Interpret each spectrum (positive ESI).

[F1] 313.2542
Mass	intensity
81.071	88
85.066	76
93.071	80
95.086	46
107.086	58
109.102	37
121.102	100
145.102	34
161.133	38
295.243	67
Formula: undetermined. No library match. tR 466 s.

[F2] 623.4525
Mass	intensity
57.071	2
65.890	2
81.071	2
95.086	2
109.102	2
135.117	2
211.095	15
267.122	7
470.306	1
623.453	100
Small ions: 95.086 C7H11+. Formula: undetermined. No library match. tR 466 s.

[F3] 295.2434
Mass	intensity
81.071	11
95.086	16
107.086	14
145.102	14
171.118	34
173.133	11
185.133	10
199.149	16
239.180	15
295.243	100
Small ions: 173.133 C13H17+, 171.118 C13H15+. Formula: undetermined. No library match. tR 467 s.

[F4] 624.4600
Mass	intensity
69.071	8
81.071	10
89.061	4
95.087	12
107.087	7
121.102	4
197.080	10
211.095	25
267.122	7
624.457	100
Formula: undetermined. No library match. tR 467 s.

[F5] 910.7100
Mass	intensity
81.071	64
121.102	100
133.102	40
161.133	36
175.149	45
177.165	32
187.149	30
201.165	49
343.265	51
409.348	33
Formula: undetermined. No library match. tR 467 s.

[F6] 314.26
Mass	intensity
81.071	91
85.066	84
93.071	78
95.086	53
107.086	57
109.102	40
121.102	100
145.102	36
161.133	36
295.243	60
Formula: undetermined. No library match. tR 468 s.

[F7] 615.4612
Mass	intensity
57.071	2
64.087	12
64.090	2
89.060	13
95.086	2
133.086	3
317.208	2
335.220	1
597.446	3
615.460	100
Small ions: 95.086 C7H11+, 89.060 C4H9O2+. Commonly read as 89.060 (polyethylene glycol unit), though other structures fit. Formula: undetermined. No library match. tR 470 s.

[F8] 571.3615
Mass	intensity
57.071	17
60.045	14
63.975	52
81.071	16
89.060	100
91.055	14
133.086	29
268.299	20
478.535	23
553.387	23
Small ions: 91.055 C7H7+, 89.060 C4H9O2+, 81.071 C6H9+. Commonly read as 89.060 (polyethylene glycol unit), though other structures fit. Formula: undetermined. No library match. tR 473 s.

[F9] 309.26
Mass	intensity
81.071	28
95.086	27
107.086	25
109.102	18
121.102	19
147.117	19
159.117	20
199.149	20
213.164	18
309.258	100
Small ions: 109.102 C8H13+, 107.086 C8H11+, 95.086 C7H11+, 81.071 C6H9+. Formula: undetermined. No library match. tR 473 s.

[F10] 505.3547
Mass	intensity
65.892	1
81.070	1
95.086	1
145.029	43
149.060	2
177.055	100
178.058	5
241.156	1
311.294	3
Formula: undetermined. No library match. tR 473 s.

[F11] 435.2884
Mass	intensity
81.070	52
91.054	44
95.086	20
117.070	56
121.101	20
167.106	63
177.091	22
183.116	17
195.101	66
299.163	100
Small ions: 117.070 C9H9+, 95.086 C7H11+, 91.054 C7H7+, 81.070 C6H9+. Commonly read as 91.054 (benzyl or tropylium), though other structures fit. Formula: undetermined. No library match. tR 476 s.

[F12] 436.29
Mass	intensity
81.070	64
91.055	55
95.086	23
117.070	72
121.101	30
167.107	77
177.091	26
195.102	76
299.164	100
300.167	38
Small ions: 117.070 C9H9+, 95.086 C7H11+, 91.055 C7H7+, 81.070 C6H9+. Commonly read as 91.055 (benzyl or tropylium), though other structures fit. Formula: undetermined. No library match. tR 477 s.

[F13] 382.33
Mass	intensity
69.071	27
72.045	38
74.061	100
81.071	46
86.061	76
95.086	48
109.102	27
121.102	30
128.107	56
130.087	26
Small ions: 130.087 C6H12NO2+, 128.107 C7H14NO+, 109.102 C8H13+, 95.086 C7H11+, 86.061 C4H8NO+, 81.071 C6H9+. Formula: undetermined. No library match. tR 478 s.

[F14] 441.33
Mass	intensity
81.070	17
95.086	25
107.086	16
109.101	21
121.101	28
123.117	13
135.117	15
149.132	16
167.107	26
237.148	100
Small ions: 109.101 C8H13+, 107.086 C8H11+, 95.086 C7H11+, 81.070 C6H9+. Formula: undetermined. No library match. tR 497 s.

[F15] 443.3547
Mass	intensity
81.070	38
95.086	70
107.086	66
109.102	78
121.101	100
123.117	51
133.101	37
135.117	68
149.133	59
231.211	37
Small ions: 109.102 C8H13+, 107.086 C8H11+, 95.086 C7H11+, 81.070 C6H9+. Formula: undetermined. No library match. tR 499 s.

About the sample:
Source: Euphorbiaceae
Instrument: Q-Exactive Plus
Study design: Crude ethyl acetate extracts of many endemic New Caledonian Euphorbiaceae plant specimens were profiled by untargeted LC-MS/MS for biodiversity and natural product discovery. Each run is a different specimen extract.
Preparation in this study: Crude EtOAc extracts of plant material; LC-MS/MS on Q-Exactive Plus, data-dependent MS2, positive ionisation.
Run details: extract: ethyl acetate; material: plant crude extract; method: Q-Exactive Plus, ddMS2, positive mode; setting: New Caledonia
Title: New Caledonian Euphorbiaceae part2
MassIVE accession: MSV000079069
